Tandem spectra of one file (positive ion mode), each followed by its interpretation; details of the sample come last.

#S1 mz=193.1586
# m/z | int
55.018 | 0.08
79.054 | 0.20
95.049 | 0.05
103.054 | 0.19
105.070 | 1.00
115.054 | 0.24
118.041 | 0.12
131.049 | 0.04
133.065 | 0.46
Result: C13H21O+; most likely C13H20O as [M+H]+. No structure assigned. (p = 0.83). tR 5.5 min.
Peak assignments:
  105.070: C8H9+ loss of C5H12O
  103.054: C8H7+ loss of C5H14O
  95.049: C6H7O+ loss of C7H14
  79.054: C6H7+
  55.018: C3H3O+
Structure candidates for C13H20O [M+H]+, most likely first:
  0.17 CC(C)CCOCCc1ccccc1
  0.83 something else

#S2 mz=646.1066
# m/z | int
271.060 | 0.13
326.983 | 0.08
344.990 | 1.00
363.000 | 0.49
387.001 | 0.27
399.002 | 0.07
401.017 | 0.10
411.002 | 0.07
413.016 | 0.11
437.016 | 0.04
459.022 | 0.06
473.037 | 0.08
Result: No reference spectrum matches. Formula candidates: C25H28NO17S+ 0.08. tR 5.5 min.

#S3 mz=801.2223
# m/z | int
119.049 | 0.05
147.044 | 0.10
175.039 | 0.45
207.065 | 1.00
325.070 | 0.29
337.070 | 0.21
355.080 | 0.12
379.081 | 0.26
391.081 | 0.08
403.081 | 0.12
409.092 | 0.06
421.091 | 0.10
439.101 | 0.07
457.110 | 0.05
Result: [M+H]+ of C38H40O19; a weak lead is COc1cc(C=CC(=O)OC2C(c3c(O)c(C4OC(CO)C(O)C(O)C4O)c4oc(-c5ccc(O)cc5)cc(=O)c4c3O)OC(CO)C(O)C2O)cc(OC)c1O or something close to it. Class: Flavonoids. (p = 0.52). tR 5.5 min.
Peak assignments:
  439.101: C23H19O9+
  421.091: C23H17O8+
  409.092: C22H17O8+
  403.081: C23H15O7+
  391.081: C22H15O7+
  379.081: C21H15O7+
  355.080: C19H15O7+
  337.070: C19H13O6+
  325.070: C18H13O6+
  207.065: C11H11O4+
  175.039: C10H7O3+
  147.044: C9H7O2+
  119.049: C8H7O+
Structure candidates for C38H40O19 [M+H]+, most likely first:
  0.30 COc1cc(C=CC(=O)OC2C(c3c(O)c(C4OC(CO)C(O)C(O)C4O)c(O)c4c(=O)cc(-c5ccc(O)cc5)oc34)OC(CO)C(O)C2O)cc(OC)c1O
  0.25 COc1cc(C=CC(=O)OC2C(c3c(O)c(C4OC(CO)C(O)C(O)C4O)c4oc(-c5ccc(O)cc5)cc(=O)c4c3O)OC(CO)C(O)C2O)cc(OC)c1O
  0.45 something else

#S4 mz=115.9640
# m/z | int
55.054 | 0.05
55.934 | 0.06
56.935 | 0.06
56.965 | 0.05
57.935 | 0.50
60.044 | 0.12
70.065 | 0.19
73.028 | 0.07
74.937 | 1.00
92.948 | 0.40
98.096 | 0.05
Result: Probably not a sample metabolite as such: nickel adduct ion, NiC2H4NO+. (p = 0.86). tR 5.6 min.

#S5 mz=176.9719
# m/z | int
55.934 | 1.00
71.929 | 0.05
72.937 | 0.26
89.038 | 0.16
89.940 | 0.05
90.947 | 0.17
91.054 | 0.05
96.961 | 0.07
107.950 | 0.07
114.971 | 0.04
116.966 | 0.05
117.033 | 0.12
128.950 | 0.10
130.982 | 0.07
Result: Likely inorganic or metal-containing ion. (p = 0.80). tR 5.6 min.

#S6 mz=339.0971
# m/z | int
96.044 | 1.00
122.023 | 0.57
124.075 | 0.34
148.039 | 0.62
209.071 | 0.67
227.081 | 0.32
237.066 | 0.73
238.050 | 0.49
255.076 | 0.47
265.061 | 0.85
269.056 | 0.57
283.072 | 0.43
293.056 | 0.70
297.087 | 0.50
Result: C18H15N2O5+; most likely C18H14N2O5 as [M+H]+. No structure assigned. (p = 0.72). tR 5.6 min.
Peak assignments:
  297.087: C16H13N2O4+ loss of C2H2O
  293.056: C16H9N2O4+ loss of C2H6O
  283.072: C15H11N2O4+ loss of C3H4O
  269.056: C14H9N2O4+ loss of C4H6O
  265.061: C15H9N2O3+ loss of C3H6O2
  255.076: C14H11N2O3+ loss of C4H4O2
  238.050: C14H8NO3+
  237.066: C14H9N2O2+
  227.081: C13H11N2O2+
  209.071: C13H9N2O+
  148.039: C8H6NO2+
  122.023: C6H4NO2+
  96.044: C5H6NO+

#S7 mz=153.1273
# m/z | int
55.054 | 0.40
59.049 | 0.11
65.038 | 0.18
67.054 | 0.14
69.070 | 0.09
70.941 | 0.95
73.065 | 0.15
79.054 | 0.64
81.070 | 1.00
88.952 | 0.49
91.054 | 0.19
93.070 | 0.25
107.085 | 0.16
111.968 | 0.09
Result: C10H17O+; most likely C10H16O as [M+H]+. No structure assigned. (p = 0.75). tR 5.7 min.
Peak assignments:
  107.085: C8H11+ loss of C2H6O
  93.070: C7H9+ loss of C3H8O
  91.054: C7H7+ loss of C3H10O
  81.070: C6H9+ loss of C4H8O
  79.054: C6H7+ loss of C4H10O
  73.065: C4H9O+ loss of C6H8
  69.070: C5H9+ loss of C5H8O
  67.054: C5H7+ loss of C5H10O
  65.038: C5H5+ loss of C5H12O
  59.049: C3H7O+ loss of C7H10
  55.054: C4H7+ loss of C6H10O
Structure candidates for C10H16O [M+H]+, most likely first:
  0.08 Perillyl alcohol, C=C(C)C1CC=C(CO)CC1
  0.06 Pinocarveol, C=C1C(O)CC2CC1C2(C)C
  0.86 something else

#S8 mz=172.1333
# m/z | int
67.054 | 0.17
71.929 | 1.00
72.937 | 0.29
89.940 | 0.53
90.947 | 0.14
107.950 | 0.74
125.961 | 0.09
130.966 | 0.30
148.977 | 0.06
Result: Tentative composition C9H18NO2+. This spectrum alone may not be enough to confirm it. Much of the strong signal is not assigned to this ion. tR 5.7 min.

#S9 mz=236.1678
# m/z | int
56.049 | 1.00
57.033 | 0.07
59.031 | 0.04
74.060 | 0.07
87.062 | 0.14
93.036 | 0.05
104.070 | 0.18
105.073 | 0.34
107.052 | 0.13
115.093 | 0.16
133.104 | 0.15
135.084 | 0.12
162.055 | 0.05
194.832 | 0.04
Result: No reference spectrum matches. Formula candidates: C11H26NO2S+ 0.82. The first would be C11H25NO2S as [M+H]+. If C11H26NO2S+: assigned ions: 135.084 C6H15OS+, 133.104 C7H17S+, 107.052 C4H11OS+, 105.073 C5H13S+, 104.070 C4H10NO2+, 93.036 C3H9OS+, 74.060 C3H8NO+, 57.033 C3H5O+, 56.049 C3H6N+. tR 5.7 min.

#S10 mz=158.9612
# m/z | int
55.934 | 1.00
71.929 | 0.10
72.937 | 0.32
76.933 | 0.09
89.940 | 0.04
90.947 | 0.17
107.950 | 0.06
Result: Likely inorganic or metal-containing ion. (p = 0.80). tR 5.8 min.

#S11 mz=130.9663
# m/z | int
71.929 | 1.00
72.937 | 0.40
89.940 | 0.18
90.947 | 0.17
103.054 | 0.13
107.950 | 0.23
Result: Likely inorganic or metal-containing ion. (p = 0.80). tR 5.8 min.

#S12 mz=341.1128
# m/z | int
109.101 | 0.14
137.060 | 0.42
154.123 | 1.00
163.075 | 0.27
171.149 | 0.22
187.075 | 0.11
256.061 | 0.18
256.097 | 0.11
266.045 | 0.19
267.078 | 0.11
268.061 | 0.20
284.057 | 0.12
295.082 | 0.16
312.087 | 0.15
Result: Likely metal adduct ion. (p = 0.54). tR 5.8 min.

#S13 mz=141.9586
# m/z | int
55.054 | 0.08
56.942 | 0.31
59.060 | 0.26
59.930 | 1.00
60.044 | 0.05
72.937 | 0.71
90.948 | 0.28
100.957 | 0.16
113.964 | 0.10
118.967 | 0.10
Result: Likely inorganic or metal-containing ion. (p = 0.80). tR 5.8 min.

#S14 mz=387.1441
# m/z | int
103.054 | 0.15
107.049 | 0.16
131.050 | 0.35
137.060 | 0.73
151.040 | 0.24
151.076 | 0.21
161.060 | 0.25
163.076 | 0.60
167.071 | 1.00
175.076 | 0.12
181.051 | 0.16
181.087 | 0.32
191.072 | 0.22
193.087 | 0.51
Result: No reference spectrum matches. No confident formula. Fragments with one fitting formula: 107.049 C7H7O+, 103.054 C8H7+. tR 5.8 min.

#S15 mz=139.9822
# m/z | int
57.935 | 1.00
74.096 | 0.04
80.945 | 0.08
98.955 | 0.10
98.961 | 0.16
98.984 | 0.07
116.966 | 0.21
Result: Likely inorganic or metal-containing ion. (p = 0.80). tR 5.8 min.

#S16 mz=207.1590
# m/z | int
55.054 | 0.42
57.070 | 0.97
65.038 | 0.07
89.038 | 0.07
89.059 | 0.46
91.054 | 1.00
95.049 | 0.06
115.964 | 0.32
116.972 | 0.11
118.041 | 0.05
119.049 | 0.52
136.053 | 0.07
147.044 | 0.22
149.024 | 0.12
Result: [M+H]+ of C10H22O4; best candidate, uncertain: Triethylene glycol monobutyl ether, CCCCOCCOCCOCCO. Class: Organooxygen compounds. (p = 0.51). tR 5.8 min.
Peak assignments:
  95.049: C6H7O+
  91.054: C7H7+
  89.059: C4H9O2+
  65.038: C5H5+
  57.070: C4H9+
  55.054: C4H7+
Structure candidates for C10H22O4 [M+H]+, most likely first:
  0.51 Triethylene glycol monobutyl ether, CCCCOCCOCCOCCO
  0.49 something else

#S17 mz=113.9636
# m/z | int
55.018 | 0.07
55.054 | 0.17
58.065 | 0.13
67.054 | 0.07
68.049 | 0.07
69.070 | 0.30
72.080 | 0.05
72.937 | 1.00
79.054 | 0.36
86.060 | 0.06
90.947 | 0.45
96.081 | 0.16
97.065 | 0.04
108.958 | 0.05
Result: Probably not a sample metabolite as such: iron adduct ion, FeC2H4NO+. This scan alone may not settle the call. (p = 0.95). tR 5.8 min.

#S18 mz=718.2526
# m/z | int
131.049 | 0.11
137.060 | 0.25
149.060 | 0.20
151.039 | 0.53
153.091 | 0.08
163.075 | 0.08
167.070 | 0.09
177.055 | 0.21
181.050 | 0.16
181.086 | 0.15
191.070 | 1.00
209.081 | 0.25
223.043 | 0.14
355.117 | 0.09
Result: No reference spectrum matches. Formula candidates: C29H45NNaO18+ 0.54. The first would be C29H45NO18 as [M+Na]+. If C29H45NNaO18+: peaks explained: 355.117 C20H19O6+, 223.043 C5H12NaO8+, 209.081 C11H13O4+, 191.070 C11H11O3+, 181.086 C10H13O3+, 181.050 C9H9O4+, 177.055 C10H9O3+, 167.070 C9H11O3+, 163.075 C10H11O2+, 153.091 C9H13O2+, 151.039 C8H7O3+, 149.060 C9H9O2+, 137.060 C8H9O2+, 131.049 C9H7O+. tR 5.9 min.

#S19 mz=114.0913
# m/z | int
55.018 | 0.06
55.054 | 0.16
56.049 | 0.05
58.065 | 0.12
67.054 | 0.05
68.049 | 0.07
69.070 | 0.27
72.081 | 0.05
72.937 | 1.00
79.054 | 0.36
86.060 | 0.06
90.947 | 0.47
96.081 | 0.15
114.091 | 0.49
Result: C6H12NO+; most likely C6H11NO as [M+H]+. No structure assigned. tR 5.9 min.

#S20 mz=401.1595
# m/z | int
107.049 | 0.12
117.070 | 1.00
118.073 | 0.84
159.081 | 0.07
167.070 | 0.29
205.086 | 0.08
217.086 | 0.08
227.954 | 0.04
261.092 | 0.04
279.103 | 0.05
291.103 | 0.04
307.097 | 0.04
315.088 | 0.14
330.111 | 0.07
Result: Tentative composition C22H25O7+. (p = 0.83). tR 5.9 min.
Peak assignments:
  307.097: C19H15O4+ loss of C3H10O3
  217.086: C13H13O3+
  205.086: C12H13O3+
  167.070: C9H11O3+
  159.081: C11H11O+
  117.070: C9H9+
  107.049: C7H7O+
Structure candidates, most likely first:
  0.30 syringaresinol, COc1cc(C2OCC3C(c4cc(OC)c(O)c(OC)c4)OCC23)cc(OC)c1O as [M+H-H2O]+
  0.06 C=C1C(=C)C(c2cc(OC)c(O)c(OC)c2)OC1c1cc(OC)c(O)c(OC)c1 as [M+H]+
  0.64 something else

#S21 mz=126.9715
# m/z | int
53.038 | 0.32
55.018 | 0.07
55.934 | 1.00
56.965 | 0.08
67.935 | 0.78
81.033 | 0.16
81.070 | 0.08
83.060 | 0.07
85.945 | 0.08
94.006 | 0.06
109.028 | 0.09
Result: Probably not a sample metabolite as such: iron adduct ion, FeC3H5NO+. (p = 0.97). tR 5.9 min.

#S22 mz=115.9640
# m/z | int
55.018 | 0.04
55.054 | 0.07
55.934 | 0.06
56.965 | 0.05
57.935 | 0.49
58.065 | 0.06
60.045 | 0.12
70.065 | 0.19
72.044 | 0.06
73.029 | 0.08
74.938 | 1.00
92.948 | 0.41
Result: Probably not a sample metabolite as such: nickel adduct ion, NiC2H4NO+. (p = 0.86). tR 5.9 min.

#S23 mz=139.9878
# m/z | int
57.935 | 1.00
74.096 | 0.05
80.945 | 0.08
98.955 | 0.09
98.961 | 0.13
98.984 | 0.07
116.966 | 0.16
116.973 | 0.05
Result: Likely inorganic or metal-containing ion. (p = 0.80). tR 5.9 min.

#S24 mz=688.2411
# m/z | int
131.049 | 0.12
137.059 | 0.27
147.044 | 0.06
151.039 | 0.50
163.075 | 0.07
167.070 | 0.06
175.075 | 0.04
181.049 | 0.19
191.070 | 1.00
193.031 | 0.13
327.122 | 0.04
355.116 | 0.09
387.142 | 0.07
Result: Tentative composition C34H42NO12S+. (p = 0.53). tR 5.9 min.
Peak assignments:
  387.142: C21H23O7+
  355.116: C20H19O6+
  327.122: C19H19O5+
  193.031: C10H9O2S+
  191.070: C11H11O3+
  181.049: C9H9O4+
  175.075: C11H11O2+
  167.070: C9H11O3+
  163.075: C10H11O2+
  151.039: C8H7O3+
  147.044: C9H7O2+
  137.059: C8H9O2+
  131.049: C9H7O+

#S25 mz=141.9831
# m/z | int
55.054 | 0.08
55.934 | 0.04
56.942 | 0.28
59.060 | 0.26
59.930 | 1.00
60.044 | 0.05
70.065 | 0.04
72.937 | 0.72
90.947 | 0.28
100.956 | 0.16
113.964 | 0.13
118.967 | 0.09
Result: Likely inorganic or metal-containing ion. (p = 0.80). tR 6.0 min.

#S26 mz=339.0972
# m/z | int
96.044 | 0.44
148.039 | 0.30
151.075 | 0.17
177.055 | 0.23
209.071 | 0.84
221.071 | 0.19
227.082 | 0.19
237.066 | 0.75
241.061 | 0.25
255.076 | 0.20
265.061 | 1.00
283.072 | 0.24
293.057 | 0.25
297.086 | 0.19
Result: C18H15N2O5+; most likely C18H14N2O5 as [M+H]+. No structure assigned. (p = 0.71). tR 6.0 min.
Peak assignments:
  297.086: C16H13N2O4+ loss of C2H2O
  265.061: C15H9N2O3+ loss of C3H6O2
  255.076: C14H11N2O3+ loss of C4H4O2
  241.061: C13H9N2O3+ loss of C5H6O2
  237.066: C14H9N2O2+
  227.082: C13H11N2O2+
  221.071: C14H9N2O+
  209.071: C13H9N2O+
  177.055: C10H9O3+
  148.039: C8H6NO2+
  96.044: C5H6NO+

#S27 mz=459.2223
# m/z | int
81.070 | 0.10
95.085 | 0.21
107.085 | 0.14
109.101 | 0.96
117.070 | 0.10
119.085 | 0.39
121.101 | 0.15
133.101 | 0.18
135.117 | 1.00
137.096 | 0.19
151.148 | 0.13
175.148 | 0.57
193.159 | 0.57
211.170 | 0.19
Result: [M+H]+ of C22H34O10; a weak lead is CC1=CC(=O)CC(C)(C)C1CCC(C)OC1OC(COC(=O)CC(=O)O)C(O)C(O)C1O or something close to it. Class: Fatty Acyls. (p = 0.68). tR 6.0 min.
Peak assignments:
  211.170: C13H23O2+
  193.159: C13H21O+
  175.148: C13H19+
  151.148: C11H19+
  137.096: C9H13O+
  135.117: C10H15+
  133.101: C10H13+
  121.101: C9H13+
  119.085: C9H11+
  117.070: C9H9+
  109.101: C8H13+
  107.085: C8H11+
  95.085: C7H11+
  81.070: C6H9+
Structure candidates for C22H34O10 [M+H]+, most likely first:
  0.68 CC1=CC(=O)CC(C)(C)C1CCC(C)OC1OC(COC(=O)CC(=O)O)C(O)C(O)C1O
  0.32 something else

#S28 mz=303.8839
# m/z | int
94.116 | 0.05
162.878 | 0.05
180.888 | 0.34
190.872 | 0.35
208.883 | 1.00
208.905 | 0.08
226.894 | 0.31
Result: Likely inorganic or metal-containing ion. (p = 0.80). tR 6.2 min.

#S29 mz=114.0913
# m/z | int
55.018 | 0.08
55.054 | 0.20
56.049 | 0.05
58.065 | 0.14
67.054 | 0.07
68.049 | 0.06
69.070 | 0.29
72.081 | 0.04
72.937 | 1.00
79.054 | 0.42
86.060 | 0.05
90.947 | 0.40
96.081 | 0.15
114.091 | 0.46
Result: C6H12NO+; most likely C6H11NO as [M+H]+. No structure assigned. tR 6.3 min.

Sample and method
Organism: Piper
Mass spectrometer: Orbitrap ID-X
Preparation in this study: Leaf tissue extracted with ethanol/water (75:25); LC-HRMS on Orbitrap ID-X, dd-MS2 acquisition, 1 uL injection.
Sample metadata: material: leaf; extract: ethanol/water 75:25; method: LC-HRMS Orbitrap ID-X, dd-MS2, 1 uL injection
Dataset: Piper Plants LC-HRMS Screening
MassIVE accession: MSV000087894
